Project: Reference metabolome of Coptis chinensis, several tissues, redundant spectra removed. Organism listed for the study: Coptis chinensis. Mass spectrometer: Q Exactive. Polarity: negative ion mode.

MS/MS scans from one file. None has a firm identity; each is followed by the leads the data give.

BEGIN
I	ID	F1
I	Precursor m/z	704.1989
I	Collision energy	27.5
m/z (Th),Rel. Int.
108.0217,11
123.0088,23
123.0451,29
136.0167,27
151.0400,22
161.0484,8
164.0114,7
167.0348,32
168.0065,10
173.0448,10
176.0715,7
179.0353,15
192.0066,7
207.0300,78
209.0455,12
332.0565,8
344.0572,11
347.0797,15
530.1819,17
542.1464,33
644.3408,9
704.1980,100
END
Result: Losses from the precursor: C6H10O5 to 542.1464. Candidate ion formulas, none certain: C36H34NO14- (92% of fragment height). Top candidate: [M-H]- of C36H35NO14. If C36H34NO14-: fragment formulas: 542.1464 C30H24NO9-, 530.1819 C30H28NO8-, 332.0565 C19H10NO5-, 209.0455 C10H9O5-, 207.0300 C10H7O5-, 179.0353 C9H7O4-, 176.0715 C10H10NO2-, 173.0448 C7H9O5-, 167.0348 C8H7O4-, 151.0400 C8H7O3-, 123.0451 C7H7O2-. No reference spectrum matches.

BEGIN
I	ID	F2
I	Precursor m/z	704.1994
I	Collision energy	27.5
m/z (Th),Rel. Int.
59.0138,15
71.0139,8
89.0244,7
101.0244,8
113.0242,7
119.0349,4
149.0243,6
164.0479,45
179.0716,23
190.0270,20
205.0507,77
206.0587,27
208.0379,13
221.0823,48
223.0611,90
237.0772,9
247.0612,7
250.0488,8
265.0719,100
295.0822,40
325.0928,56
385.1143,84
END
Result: Candidate ion formulas, none certain: C36H34NO14- (100% of fragment height). Top candidate: [M-H]- of C36H35NO14. If C36H34NO14-: assigned ions: 385.1143 C17H21O10-, 325.0928 C15H17O8-, 295.0822 C14H15O7-, 265.0719 C13H13O6-, 247.0612 C13H11O5-, 237.0772 C12H13O5-, 223.0611 C11H11O5-, 221.0823 C12H13O4-, 205.0507 C11H9O4-, 179.0716 C10H11O3-, 149.0243 C8H5O3-, 113.0242 C5H5O3-, 101.0244 C4H5O3-, 89.0244 C3H5O3-, 71.0139 C3H3O2-, 59.0138 C2H3O2-. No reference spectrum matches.

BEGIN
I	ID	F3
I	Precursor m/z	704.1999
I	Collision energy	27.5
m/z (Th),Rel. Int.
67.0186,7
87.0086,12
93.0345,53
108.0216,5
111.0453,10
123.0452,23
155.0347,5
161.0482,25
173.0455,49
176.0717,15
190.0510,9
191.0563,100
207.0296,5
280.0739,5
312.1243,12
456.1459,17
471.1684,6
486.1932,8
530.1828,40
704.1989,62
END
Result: By mass alone: 123.0452 C7H7O2-, 111.0453 C6H7O2-, 93.0345 C6H5O-, 87.0086 C3H3O3-. Commonly read as 93.0345 (phenolate), though other structures fit. Candidate ion formulas, none certain: C36H34NO14- (100% of fragment height). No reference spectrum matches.

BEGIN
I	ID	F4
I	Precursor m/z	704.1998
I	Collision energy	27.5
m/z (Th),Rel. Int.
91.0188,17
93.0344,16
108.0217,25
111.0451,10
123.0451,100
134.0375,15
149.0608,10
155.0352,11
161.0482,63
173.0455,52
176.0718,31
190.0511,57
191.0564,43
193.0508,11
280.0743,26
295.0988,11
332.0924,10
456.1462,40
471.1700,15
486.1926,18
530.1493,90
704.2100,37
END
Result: By mass alone: 155.0352 C7H7O4-, 123.0451 C7H7O2-, 111.0451 C6H7O2-, 93.0344 C6H5O-. Commonly read as 93.0344 (phenolate), though other structures fit. No formula scored well. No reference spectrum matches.

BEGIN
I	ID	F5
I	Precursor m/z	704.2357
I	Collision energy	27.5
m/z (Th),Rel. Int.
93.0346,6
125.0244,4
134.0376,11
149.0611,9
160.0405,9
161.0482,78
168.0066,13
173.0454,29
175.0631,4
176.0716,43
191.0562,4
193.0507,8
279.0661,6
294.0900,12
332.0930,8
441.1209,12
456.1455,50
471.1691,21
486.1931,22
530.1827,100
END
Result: Candidate ion formulas, none certain: C34H39FNO14- (98% of fragment height); C37H38NO13- (98% of fragment height). Top candidate: [M-H]- of C34H40FNO14. If C34H39FNO14-: peaks explained: 530.1827 C27H29FNO9-, 456.1455 C24H23FNO7-, 279.0661 C17H11O4-, 193.0507 C10H9O4-, 176.0716 C10H10NO2-, 173.0454 C7H9O5-, 160.0405 C9H6NO2-, 149.0611 C9H9O2-, 125.0244 C6H5O3-, 93.0346 C6H5O-. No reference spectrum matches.

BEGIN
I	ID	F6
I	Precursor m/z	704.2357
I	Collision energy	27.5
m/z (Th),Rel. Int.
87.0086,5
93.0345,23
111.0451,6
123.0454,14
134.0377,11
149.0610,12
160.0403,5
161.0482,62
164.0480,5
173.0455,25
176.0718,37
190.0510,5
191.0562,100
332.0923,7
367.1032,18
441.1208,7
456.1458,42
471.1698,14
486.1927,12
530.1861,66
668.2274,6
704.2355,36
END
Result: Candidate ion formulas, none certain: C34H39FNO14- (97% of fragment height); C37H38NO13- (97% of fragment height). Top candidate: [M-H]- of C34H40FNO14. If C34H39FNO14-: main product ions: 530.1861 C23H32NO13-, 456.1458 C24H23FNO7-, 367.1032 C17H19O9-, 332.0923 C20H14NO4-, 191.0562 C7H11O6-, 190.0510 C10H8NO3-, 176.0718 C10H10NO2-, 173.0455 C7H9O5-, 160.0403 C9H6NO2-, 149.0610 C9H9O2-, 123.0454 C7H7O2-, 111.0451 C6H7O2-, 93.0345 C6H5O-, 87.0086 C3H3O3-. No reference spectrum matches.

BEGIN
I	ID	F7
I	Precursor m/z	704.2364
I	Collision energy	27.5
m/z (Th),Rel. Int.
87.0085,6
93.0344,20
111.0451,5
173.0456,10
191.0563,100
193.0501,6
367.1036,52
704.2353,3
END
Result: Candidate ion formulas, none certain: C34H39FNO14- (100% of fragment height); C37H38NO13- (100% of fragment height). Top candidate: [M-H]- of C34H40FNO14. If C34H39FNO14-: fragments: 193.0501 C10H9O4-, 191.0563 C7H11O6-, 173.0456 C7H9O5-, 111.0451 C6H7O2-, 93.0344 C6H5O-, 87.0085 C3H3O3-. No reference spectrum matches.

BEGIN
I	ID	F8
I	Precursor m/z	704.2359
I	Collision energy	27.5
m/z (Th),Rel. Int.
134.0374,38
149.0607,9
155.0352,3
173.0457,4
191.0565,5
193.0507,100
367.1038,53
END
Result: Candidate ion formulas, none certain: C34H39FNO14- (100% of fragment height); C37H38NO13- (100% of fragment height). Top candidate: [M-H]- of C34H40FNO14. If C34H39FNO14-: fragments: 193.0507 C10H9O4-, 191.0565 C7H11O6-, 149.0607 C9H9O2-. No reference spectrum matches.

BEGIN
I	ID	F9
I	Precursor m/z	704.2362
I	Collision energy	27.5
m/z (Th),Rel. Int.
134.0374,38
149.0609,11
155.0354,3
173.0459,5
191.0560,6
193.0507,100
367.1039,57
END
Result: Candidate ion formulas, none certain: C34H39FNO14- (100% of fragment height); C37H38NO13- (97% of fragment height). Top candidate: [M-H]- of C34H40FNO14. If C34H39FNO14-: assigned ions: 193.0507 C10H9O4-, 191.0560 C7H11O6-, 149.0609 C9H9O2-. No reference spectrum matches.

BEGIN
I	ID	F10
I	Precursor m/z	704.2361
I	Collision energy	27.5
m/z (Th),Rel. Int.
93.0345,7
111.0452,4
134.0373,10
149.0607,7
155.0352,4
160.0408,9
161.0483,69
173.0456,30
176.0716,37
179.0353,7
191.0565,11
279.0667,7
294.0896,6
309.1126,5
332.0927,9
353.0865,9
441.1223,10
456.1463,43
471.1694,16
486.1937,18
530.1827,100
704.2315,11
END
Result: Candidate ion formulas, none certain: C34H39FNO14- (100% of fragment height); C37H38NO13- (96% of fragment height). Top candidate: [M-H]- of C34H40FNO14. If C34H39FNO14-: peaks explained: 530.1827 C27H29FNO9-, 456.1463 C24H23FNO7-, 441.1223 C20H22FO10-, 332.0927 C20H14NO4-, 309.1126 C19H17O4-, 191.0565 C7H11O6-, 179.0353 C9H7O4-, 176.0716 C10H10NO2-, 173.0456 C7H9O5-, 155.0352 C7H7O4-, 149.0607 C9H9O2-, 111.0452 C6H7O2-, 93.0345 C6H5O-. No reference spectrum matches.

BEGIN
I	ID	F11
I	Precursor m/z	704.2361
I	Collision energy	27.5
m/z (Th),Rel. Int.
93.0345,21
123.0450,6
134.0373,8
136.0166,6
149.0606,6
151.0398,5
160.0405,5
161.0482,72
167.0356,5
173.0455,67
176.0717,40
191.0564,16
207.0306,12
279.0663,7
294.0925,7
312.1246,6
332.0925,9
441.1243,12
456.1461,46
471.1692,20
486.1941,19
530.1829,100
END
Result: Candidate ion formulas, none certain: C34H39FNO14- (100% of fragment height); C37H38NO13- (96% of fragment height). Top candidate: [M-H]- of C34H40FNO14. If C34H39FNO14-: main product ions: 530.1829 C27H29FNO9-, 456.1461 C24H23FNO7-, 441.1243 C16H25O14-, 332.0925 C20H14NO4-, 294.0925 C21H12NO-, 279.0663 C17H11O4-, 191.0564 C7H11O6-, 176.0717 C10H10NO2-, 173.0455 C7H9O5-, 160.0405 C9H6NO2-, 151.0398 C8H7O3-, 149.0606 C9H9O2-, 123.0450 C7H7O2-, 93.0345 C6H5O-. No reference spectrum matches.

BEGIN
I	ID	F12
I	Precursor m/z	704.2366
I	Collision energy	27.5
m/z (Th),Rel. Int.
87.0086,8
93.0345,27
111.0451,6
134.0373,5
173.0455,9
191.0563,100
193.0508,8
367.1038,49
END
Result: By mass alone: 111.0451 C6H7O2-, 93.0345 C6H5O-, 87.0086 C3H3O3-. Commonly read as 93.0345 (phenolate), though other structures fit. Candidate ion formulas, none certain: C37H38NO13- (91% of fragment height). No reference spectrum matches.

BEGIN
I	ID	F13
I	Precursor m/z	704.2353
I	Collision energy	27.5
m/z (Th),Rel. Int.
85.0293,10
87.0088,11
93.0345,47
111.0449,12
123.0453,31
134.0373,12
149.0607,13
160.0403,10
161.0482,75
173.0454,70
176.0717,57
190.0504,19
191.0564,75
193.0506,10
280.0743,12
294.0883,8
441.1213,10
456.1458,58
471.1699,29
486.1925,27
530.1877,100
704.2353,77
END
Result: Candidate ion formulas, none certain: C34H39FNO14- (100% of fragment height); C37H38NO13- (100% of fragment height). Top candidate: [M-H]- of C34H40FNO14. If C34H39FNO14-: peaks explained: 456.1458 C24H23FNO7-, 193.0506 C10H9O4-, 191.0564 C7H11O6-, 190.0504 C10H8NO3-, 176.0717 C10H10NO2-, 173.0454 C7H9O5-, 160.0403 C9H6NO2-, 149.0607 C9H9O2-, 123.0453 C7H7O2-, 111.0449 C6H7O2-, 93.0345 C6H5O-, 87.0088 C3H3O3-, 85.0293 C4H5O2-. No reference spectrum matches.

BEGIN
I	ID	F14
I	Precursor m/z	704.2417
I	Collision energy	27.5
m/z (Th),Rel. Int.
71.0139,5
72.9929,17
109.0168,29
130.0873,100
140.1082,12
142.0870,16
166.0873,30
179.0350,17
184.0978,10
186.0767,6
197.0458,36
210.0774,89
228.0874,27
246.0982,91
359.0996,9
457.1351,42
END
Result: Candidate ion formulas, none certain: C30H42NO18- (97% of fragment height). If C30H42NO18-: peaks explained: 457.1351 C20H25O12-, 359.0996 C15H19O10-, 246.0982 C10H16NO6-, 228.0874 C10H14NO5-, 210.0774 C10H12NO4-, 197.0458 C9H9O5-, 186.0767 C8H12NO4-, 184.0978 C9H14NO3-, 179.0350 C9H7O4-, 166.0873 C9H12NO2-, 142.0870 C7H12NO2-, 140.1082 C8H14NO-, 130.0873 C6H12NO2-, 72.9929 C2HO3-, 71.0139 C3H3O2-. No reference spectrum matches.

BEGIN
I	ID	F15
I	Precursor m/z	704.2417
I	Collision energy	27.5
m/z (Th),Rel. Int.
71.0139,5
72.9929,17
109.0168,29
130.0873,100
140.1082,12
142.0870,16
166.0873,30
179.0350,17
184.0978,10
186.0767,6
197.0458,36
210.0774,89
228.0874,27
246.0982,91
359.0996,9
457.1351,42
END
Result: Candidate ion formulas, none certain: C30H42NO18- (97% of fragment height). If C30H42NO18-: fragment formulas: 457.1351 C20H25O12-, 359.0996 C15H19O10-, 246.0982 C10H16NO6-, 228.0874 C10H14NO5-, 210.0774 C10H12NO4-, 197.0458 C9H9O5-, 186.0767 C8H12NO4-, 184.0978 C9H14NO3-, 179.0350 C9H7O4-, 166.0873 C9H12NO2-, 142.0870 C7H12NO2-, 140.1082 C8H14NO-, 130.0873 C6H12NO2-, 72.9929 C2HO3-, 71.0139 C3H3O2-. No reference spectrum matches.

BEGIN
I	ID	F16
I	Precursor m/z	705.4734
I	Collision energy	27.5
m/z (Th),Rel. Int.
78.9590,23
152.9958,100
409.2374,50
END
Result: Likely the lipid PA 34:1;O2 (C37H71O10P, [M-H]-). Estimated probability 0.72.
Peak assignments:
409.2374 C19H38O7P-
152.9958 C3H6O5P-
78.9590 O3P-

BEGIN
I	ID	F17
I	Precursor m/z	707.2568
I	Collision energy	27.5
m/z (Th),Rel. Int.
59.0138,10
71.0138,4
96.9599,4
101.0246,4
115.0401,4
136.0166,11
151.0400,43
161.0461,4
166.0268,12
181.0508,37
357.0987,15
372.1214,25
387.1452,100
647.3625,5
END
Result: Ion formula probably C34H43O16-. Estimated probability 0.90.
Candidates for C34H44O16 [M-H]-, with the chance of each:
COc1cc(C2OCC3C(c4ccc(OC5OC(COC(C)=O)C(O)C(O)C5OC5OC(C)C(O)C(O)C5O)c(OC)c4)OCC23)ccc1O: 11%
none of these: 89%
Peak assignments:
387.1452 C21H23O7-
372.1214 C20H20O7-•
357.0987 C19H17O7-
181.0508 C9H9O4-
166.0268 C8H6O4-•
161.0461 C6H9O5-
151.0400 C8H7O3-
136.0166 C7H4O3-•
115.0401 C5H7O3-
101.0246 C4H5O3-
59.0138 C2H3O2-

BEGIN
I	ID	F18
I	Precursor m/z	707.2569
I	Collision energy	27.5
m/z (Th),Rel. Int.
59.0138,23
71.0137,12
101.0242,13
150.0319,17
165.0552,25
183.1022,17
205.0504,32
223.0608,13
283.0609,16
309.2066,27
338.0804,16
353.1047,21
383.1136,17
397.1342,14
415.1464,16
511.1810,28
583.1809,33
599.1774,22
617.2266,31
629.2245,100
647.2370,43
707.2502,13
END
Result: Ion formula probably C34H43O16-. Estimated probability 0.60.
Peak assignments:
707.2502 precursor
647.2370 C32H39O14-
629.2245 C32H37O13-
617.2266 C31H37O13-
511.1810 C24H31O12-
415.1464 C15H27O13-
397.1342 C15H25O12-
383.1136 C21H19O7-
353.1047 C20H17O6-
338.0804 C19H14O6-•
309.2066 C18H29O4-
283.0609 C16H11O5-
223.0608 C11H11O5-
205.0504 C11H9O4-
183.1022 C10H15O3-
165.0552 C9H9O3-
150.0319 C8H6O3-•
101.0242 C4H5O3-
71.0137 C3H3O2-
59.0138 C2H3O2-

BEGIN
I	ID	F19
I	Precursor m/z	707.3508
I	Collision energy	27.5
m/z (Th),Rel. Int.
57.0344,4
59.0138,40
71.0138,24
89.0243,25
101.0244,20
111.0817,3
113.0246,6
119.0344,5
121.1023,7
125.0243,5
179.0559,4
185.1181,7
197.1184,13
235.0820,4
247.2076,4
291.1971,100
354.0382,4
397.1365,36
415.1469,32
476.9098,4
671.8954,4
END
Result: Ion formula probably C33H55O16-. Estimated probability 0.59.
Peak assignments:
415.1469 C15H27O13-
397.1365 C15H25O12-
291.1971 C18H27O3-
197.1184 C11H17O3-
185.1181 C10H17O3-
179.0559 C6H11O6-
125.0243 C6H5O3-
121.1023 C9H13-
119.0344 C4H7O4-
113.0246 C5H5O3-
101.0244 C4H5O3-
89.0243 C3H5O3-
71.0138 C3H3O2-
59.0138 C2H3O2-

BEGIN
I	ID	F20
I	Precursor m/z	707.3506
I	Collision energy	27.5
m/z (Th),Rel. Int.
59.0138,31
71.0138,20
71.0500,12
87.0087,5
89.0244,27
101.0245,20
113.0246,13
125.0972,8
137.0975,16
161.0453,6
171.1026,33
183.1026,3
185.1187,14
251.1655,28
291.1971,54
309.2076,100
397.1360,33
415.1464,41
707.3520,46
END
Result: Ion formula probably C33H55O16-. Estimated probability 0.68.
Peak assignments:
707.3520 precursor
415.1464 C15H27O13-
397.1360 C15H25O12-
309.2076 C18H29O4-
291.1971 C18H27O3-
251.1655 C15H23O3-
185.1187 C10H17O3-
171.1026 C9H15O3-
161.0453 C6H9O5-
137.0975 C9H13O-
125.0972 C8H13O-
113.0246 C5H5O3-
101.0245 C4H5O3-
89.0244 C3H5O3-
87.0087 C3H3O3-
71.0500 C4H7O-
71.0138 C3H3O2-
59.0138 C2H3O2-

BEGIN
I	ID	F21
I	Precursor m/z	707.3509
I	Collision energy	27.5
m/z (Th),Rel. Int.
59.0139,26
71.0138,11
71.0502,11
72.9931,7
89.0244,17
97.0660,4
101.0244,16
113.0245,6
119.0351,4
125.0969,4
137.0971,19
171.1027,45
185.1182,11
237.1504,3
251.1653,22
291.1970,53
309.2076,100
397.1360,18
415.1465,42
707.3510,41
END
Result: Ion formula probably C33H55O16-. Estimated probability 0.68.
Peak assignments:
707.3510 precursor
415.1465 C15H27O13-
397.1360 C15H25O12-
309.2076 C18H29O4-
291.1970 C18H27O3-
251.1653 C15H23O3-
185.1182 C10H17O3-
171.1027 C9H15O3-
137.0971 C9H13O-
119.0351 C4H7O4-
113.0245 C5H5O3-
101.0244 C4H5O3-
89.0244 C3H5O3-
72.9931 C2HO3-
71.0502 C4H7O-
71.0138 C3H3O2-
59.0139 C2H3O2-

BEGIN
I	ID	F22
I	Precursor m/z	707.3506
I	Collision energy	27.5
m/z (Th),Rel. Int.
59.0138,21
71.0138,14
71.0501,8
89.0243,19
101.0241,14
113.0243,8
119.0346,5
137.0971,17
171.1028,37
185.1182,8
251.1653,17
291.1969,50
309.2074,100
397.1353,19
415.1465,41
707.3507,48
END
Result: Ion formula probably C33H55O16-. Estimated probability 0.68.
Peak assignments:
707.3507 precursor
415.1465 C15H27O13-
397.1353 C15H25O12-
309.2074 C18H29O4-
291.1969 C18H27O3-
251.1653 C15H23O3-
185.1182 C10H17O3-
171.1028 C9H15O3-
137.0971 C9H13O-
119.0346 C4H7O4-
113.0243 C5H5O3-
101.0241 C4H5O3-
89.0243 C3H5O3-
71.0501 C4H7O-
71.0138 C3H3O2-
59.0138 C2H3O2-
